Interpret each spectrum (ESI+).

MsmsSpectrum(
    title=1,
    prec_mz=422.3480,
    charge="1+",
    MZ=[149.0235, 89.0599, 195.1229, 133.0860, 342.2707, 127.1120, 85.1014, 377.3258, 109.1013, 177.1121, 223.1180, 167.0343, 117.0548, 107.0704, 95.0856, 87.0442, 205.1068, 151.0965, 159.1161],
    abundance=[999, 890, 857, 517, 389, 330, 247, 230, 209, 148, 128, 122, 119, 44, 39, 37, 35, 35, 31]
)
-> Ion C22H48NO6+, likely [M+NH4]+ of C22H44O6; structure open. It comes off at 11.2 min.
Peak assignments: 85.1014 C6H13+; 107.0704 C4H11O3+; 109.1013 C8H13+; 117.0548 C5H9O3+; 127.1120 C8H15O+; 195.1229 C8H19O5+; 223.1180 C9H19O6+; 377.3258 C21H45O5+

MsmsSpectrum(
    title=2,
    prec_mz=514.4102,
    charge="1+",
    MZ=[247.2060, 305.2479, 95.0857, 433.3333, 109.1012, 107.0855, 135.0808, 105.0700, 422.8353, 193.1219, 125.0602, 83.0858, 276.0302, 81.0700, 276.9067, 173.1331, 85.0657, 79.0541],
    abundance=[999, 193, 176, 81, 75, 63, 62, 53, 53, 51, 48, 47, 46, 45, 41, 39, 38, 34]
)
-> Ion C29H56NO6+, likely [M+NH4]+ of C29H52O6; structure open. It comes off at 11.3 min.
Peak assignments: 81.0700 C6H9+; 83.0858 C6H11+; 95.0857 C7H11+; 105.0700 C8H9+; 107.0855 C8H11+; 109.1012 C8H13+; 125.0602 C7H9O2+; 135.0808 C9H11O+; 193.1219 C12H17O2+; 247.2060 C17H27O+; 433.3333 C27H45O4+

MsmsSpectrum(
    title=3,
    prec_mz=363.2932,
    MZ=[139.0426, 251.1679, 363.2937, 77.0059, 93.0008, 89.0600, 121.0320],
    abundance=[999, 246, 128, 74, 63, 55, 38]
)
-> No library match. Ranked ion formulas (unconfirmed): C20H43O3S+ (score 0.76, explains 96%). The first would be C20H42O3S as [M+H]+. If C20H43O3S+: main product ions: 251.1679 C12H27O3S+, 139.0426 C4H11O3S+, 93.0008 C2H5O2S+, 77.0059 C2H5OS+. It comes off at 11.3 min.

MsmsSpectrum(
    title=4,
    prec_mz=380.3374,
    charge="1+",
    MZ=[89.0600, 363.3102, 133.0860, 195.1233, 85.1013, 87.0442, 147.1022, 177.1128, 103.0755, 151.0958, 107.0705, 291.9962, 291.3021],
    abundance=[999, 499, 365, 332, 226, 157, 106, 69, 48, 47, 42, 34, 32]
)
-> [M+NH4]+ of C20H42O5; probably 3,6,9,12-Tetraoxatetracosan-1-ol, CCCCCCCCCCCCOCCOCCOCCOCCO or a near isomer. Class: Organooxygen compounds. It comes off at 11.3 min.
Peak assignments: 85.1013 C6H13+; 87.0442 C4H7O2+; 103.0755 C5H11O2+; 107.0705 C4H11O3+; 147.1022 C7H15O3+; 151.0958 C6H15O4+; 195.1233 C8H19O5+; 363.3102 C20H43O5+
Chance of each structure for C20H42O5 [M+NH4]+: 3,6,9,12-Tetraoxatetracosan-1-ol, CCCCCCCCCCCCOCCOCCOCCOCCO, p=0.82; 2-[2-[2-[2-(3-methylundecoxy)ethoxy]ethoxy]ethoxy]ethanol, CCCCCCCCC(C)CCOCCOCCOCCOCCO, p=0.06; something else, p=0.12

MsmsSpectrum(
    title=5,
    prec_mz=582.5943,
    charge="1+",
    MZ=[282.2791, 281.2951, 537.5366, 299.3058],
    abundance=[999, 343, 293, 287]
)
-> [M+NH4]+ of C36H72N2O2; a weak lead is N-[2-(hexadecanoylamino)ethyl]octadecanamide, CCCCCCCCCCCCCCCCCC(=O)NCCNC(=O)CCCCCCCCCCCCCCC or something close to it. It comes off at 11.4 min.
Peak assignments: 281.2951 C18H37N2+; 282.2791 C18H36NO+; 299.3058 C18H39N2O+; 537.5366 C34H69N2O2+
Chance of each structure for C36H72N2O2 [M+NH4]+: N-[2-(hexadecanoylamino)ethyl]octadecanamide, CCCCCCCCCCCCCCCCCC(=O)NCCNC(=O)CCCCCCCCCCCCCCC, p=0.65; something else, p=0.35

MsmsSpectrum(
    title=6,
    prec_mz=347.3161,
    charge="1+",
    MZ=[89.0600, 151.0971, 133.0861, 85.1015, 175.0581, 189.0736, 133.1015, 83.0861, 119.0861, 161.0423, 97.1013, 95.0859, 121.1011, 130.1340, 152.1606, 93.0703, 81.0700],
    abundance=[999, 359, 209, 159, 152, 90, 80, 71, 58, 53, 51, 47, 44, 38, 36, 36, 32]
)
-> [M+H]+ of C20H42O4; probably 2-[2-(2-tetradecoxyethoxy)ethoxy]ethanol, CCCCCCCCCCCCCCOCCOCCOCCO or a near isomer. It comes off at 11.4 min.
Peak assignments: 83.0861 C6H11+; 85.1015 C6H13+; 95.0859 C7H11+; 97.1013 C7H13+; 119.0861 C9H11+; 121.1011 C9H13+; 133.1015 C10H13+; 151.0971 C6H15O4+
Chance of each structure for C20H42O4 [M+H]+: 2-[2-(2-tetradecoxyethoxy)ethoxy]ethanol, CCCCCCCCCCCCCCOCCOCCOCCO, p=0.70; something else, p=0.30

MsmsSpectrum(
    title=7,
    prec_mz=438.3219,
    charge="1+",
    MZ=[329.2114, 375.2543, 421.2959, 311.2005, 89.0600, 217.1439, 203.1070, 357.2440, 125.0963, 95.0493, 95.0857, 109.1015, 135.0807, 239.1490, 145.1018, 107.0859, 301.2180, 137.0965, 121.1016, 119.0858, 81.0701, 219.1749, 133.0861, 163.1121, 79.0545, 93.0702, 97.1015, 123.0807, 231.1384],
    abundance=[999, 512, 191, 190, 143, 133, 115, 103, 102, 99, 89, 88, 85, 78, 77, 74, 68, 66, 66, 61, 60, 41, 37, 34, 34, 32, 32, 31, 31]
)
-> Ion C25H44NO5+, likely [M+NH4]+ of C25H40O5; structure open. It comes off at 11.4 min.
Peak assignments: 81.0701 C6H9+; 95.0493 C6H7O+; 95.0857 C7H11+; 107.0859 C8H11+; 109.1015 C8H13+; 119.0858 C9H11+; 121.1016 C9H13+; 125.0963 C8H13O+; 135.0807 C9H11O+; 137.0965 C9H13O+; 145.1018 C11H13+; 203.1070 C13H15O2+; 217.1439 C11H21O4+; 219.1749 C15H23O+; 357.2440 C23H33O3+; 375.2543 C23H35O4+; 421.2959 C25H41O5+

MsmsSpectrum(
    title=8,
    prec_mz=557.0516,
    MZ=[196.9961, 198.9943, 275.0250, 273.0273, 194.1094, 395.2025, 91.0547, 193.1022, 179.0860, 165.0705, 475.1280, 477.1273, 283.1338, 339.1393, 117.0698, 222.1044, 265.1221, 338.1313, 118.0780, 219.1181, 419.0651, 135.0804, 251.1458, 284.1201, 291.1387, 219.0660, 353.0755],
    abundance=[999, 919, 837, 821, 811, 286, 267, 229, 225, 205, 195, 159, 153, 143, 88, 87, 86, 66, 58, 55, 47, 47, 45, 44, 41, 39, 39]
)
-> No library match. No formula scored well. Low-mass fragments fit 165.0705 C13H9+, 117.0698 C9H9+, 91.0547 C7H7+. It comes off at 11.4 min.

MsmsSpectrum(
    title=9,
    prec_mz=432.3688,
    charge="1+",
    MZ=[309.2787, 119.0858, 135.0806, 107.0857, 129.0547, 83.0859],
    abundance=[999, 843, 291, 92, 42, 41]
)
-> Ion C24H50NO5+, likely [M+NH4]+ of C24H46O5; structure open. It comes off at 11.5 min.
Peak assignments: 83.0859 C6H11+; 107.0857 C8H11+; 119.0858 C9H11+; 129.0547 C6H9O3+; 135.0806 C9H11O+
Chance of each structure for C24H46O5 [M+NH4]+: 2-[2-(2-hydroxyethoxy)ethoxy]ethyl (Z)-octadec-9-enoate, CCCCCCCCC=CCCCCCCCC(=O)OCCOCCOCCO, p=0.50; something else, p=0.50

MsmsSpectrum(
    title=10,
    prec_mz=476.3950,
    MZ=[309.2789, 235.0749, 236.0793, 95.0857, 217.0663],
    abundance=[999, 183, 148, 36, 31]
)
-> Composition C26H54NO6+; not identified further. Much of the strong signal is not assigned to this ion. It comes off at 11.5 min.

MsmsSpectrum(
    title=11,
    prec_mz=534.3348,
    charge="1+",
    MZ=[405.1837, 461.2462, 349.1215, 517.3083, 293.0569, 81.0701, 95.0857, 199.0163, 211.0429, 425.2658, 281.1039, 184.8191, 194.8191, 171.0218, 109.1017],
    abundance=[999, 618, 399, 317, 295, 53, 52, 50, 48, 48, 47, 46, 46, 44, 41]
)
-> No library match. No formula scored well. Mass differences fit NH3 to 517.3083. Low-mass fragments fit 95.0857 C7H11+, 81.0701 C6H9+. It comes off at 11.6 min.

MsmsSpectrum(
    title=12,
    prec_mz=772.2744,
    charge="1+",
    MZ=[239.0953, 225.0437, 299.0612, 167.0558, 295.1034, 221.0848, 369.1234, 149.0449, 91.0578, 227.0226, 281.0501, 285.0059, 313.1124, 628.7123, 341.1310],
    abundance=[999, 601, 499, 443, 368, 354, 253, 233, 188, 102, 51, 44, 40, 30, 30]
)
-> Reads as siloxane background ion. It comes off at 11.6 min.

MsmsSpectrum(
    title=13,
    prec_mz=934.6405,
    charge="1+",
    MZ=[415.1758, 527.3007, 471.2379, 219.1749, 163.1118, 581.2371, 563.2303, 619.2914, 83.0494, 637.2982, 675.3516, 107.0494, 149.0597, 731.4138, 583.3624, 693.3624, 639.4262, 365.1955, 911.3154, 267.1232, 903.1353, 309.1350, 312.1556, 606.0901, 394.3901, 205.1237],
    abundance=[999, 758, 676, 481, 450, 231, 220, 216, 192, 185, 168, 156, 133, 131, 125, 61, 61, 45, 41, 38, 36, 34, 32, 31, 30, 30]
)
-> [M+NH4]+ of C56H84O10, probably CC(C)(C)c1cc(CCC(=O)OCC(CO)(COC(=O)CCc2cc(C(C)(C)C)c(O)c(C(C)(C)C)c2)COC(=O)CCc2cc(C(C)(C)C)c(O)c(C(C)(C)C)c2)cc(C(C)(C)C)c1O. It comes off at 11.8 min.
Peak assignments: 83.0494 C5H7O+; 107.0494 C7H7O+ hydroxybenzyl; 149.0597 C9H9O2+; 163.1118 C11H15O+; 219.1749 C15H23O+ (*Cc1cc(C(C)(C)C)c(O)c(C(C)(C)C)c1); 365.1955 C20H29O6+; 415.1758 C23H27O7+; 471.2379 C27H35O7+; 527.3007 C31H43O7+; 581.2371 C32H37O10+; 583.3624 C35H51O7+; 639.4262 C39H59O7+; 693.3624 C40H53O10+
Chance of each structure for C56H84O10 [M+NH4]+: CC(C)(C)c1cc(CCC(=O)OCC(CO)(COC(=O)CCc2cc(C(C)(C)C)c(O)c(C(C)(C)C)c2)COC(=O)CCc2cc(C(C)(C)C)c(O)c(C(C)(C)C)c2)cc(C(C)(C)C)c1O, p=0.74; something else, p=0.26

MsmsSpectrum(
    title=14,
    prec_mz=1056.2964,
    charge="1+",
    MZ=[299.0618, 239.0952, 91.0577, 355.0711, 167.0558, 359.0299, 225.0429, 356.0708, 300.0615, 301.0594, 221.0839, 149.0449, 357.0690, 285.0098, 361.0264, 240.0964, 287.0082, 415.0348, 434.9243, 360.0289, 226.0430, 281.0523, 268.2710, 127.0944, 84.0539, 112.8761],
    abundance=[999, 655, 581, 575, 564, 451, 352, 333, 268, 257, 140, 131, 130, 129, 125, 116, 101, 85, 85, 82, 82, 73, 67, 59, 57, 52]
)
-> Reads as siloxane background ion. It comes off at 11.8 min.

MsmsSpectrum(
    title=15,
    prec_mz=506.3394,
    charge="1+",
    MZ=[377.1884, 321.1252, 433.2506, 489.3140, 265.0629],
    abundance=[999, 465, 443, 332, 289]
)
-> [M+NH4]+ of C29H45O4P; best candidate, uncertain: bis(2,4-ditert-butylphenyl) methyl phosphate, COP(=O)(Oc1ccc(C(C)(C)C)cc1C(C)(C)C)Oc1ccc(C(C)(C)C)cc1C(C)(C)C. It comes off at 11.9 min.
Peak assignments: 265.0629 C13H14O4P+; 321.1252 C17H22O4P+; 377.1884 C21H30O4P+; 433.2506 C25H38O4P+; 489.3140 C29H46O4P+
Chance of each structure for C29H45O4P [M+NH4]+: bis(2,4-ditert-butylphenyl) methyl phosphate, COP(=O)(Oc1ccc(C(C)(C)C)cc1C(C)(C)C)Oc1ccc(C(C)(C)C)cc1C(C)(C)C, p=0.64; something else, p=0.36

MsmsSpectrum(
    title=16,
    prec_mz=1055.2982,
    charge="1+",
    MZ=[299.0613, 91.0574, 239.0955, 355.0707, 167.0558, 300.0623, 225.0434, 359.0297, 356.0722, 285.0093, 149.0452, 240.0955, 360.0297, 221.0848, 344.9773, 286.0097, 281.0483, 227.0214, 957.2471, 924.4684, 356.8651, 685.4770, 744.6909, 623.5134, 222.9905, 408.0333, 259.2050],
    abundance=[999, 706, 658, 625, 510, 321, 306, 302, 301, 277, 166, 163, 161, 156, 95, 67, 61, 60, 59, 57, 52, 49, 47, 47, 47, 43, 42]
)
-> Reads as siloxane background ion. It comes off at 12.0 min.

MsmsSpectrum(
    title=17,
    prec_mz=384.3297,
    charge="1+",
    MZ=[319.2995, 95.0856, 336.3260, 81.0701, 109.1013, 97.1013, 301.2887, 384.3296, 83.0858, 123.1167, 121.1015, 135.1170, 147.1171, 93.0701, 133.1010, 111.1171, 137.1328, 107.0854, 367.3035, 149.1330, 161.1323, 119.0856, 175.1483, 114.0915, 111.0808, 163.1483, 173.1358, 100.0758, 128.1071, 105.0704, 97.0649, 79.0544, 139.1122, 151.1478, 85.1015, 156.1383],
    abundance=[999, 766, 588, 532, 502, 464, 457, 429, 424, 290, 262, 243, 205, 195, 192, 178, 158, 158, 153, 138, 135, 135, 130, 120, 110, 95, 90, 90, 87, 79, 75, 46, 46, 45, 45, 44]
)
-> Ion C23H46NOS+, likely [M+H]+ of C23H45NOS; structure open. It comes off at 12.0 min.
Peak assignments: 79.0544 C6H7+; 81.0701 C6H9+; 83.0858 C6H11+; 85.1015 C6H13+; 93.0701 C7H9+; 95.0856 C7H11+; 97.0649 C6H9O+; 97.1013 C7H13+; 100.0758 C5H10NO+; 105.0704 C8H9+; 107.0854 C8H11+; 109.1013 C8H13+; 111.0808 C7H11O+; 111.1171 C8H15+; 114.0915 C6H12NO+; 119.0856 C9H11+; 121.1015 C9H13+; 123.1167 C9H15+; 128.1071 C7H14NO+; 133.1010 C10H13+; 135.1170 C10H15+; 137.1328 C10H17+; 139.1122 C9H15O+; 147.1171 C11H15+; 149.1330 C11H17+; 151.1478 C11H19+; 156.1383 C9H18NO+; 161.1323 C12H17+; 163.1483 C12H19+; 173.1358 C10H21S+; 175.1483 C13H19+; 301.2887 C22H37+; 319.2995 C22H39O+; 336.3260 C22H42NO+; 367.3035 C23H43OS+; 384.3296 C23H46NOS+ (precursor)

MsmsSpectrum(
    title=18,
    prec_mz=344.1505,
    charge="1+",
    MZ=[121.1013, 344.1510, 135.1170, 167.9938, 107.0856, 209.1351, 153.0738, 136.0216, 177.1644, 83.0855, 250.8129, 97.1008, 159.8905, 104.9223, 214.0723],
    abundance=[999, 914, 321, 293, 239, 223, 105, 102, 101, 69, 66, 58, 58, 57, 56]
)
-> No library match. Ranked ion formulas (unconfirmed): C20H26NS2+ (score 0.22, explains 78%). Low-mass fragments fit 135.1170 C10H15+, 121.1013 C9H13+, 107.0856 C8H11+, 97.1008 C7H13+, 83.0855 C6H11+. It comes off at 12.0 min.

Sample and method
Source given for the study: environmental samples
Instrument: Q-Exactive
Preparation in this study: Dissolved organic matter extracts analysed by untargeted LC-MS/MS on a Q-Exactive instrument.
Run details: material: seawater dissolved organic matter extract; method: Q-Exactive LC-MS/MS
Dataset: DOM Scripps Pier - 02162016
